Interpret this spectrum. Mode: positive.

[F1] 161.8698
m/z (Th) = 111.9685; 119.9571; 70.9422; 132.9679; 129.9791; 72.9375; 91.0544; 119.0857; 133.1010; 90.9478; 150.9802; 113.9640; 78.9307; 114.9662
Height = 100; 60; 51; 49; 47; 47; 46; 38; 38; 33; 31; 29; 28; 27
Likely inorganic or metal-containing ion. Observed at 12.2 min.

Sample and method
Sample origin: Mus musculus
Instrument: Q Exactive
This injection: extract: methanol-water (1:1); method: reverse phase C18, positive ESI, Q Exactive
Project: ABX 3D Mouse Plates 1-16
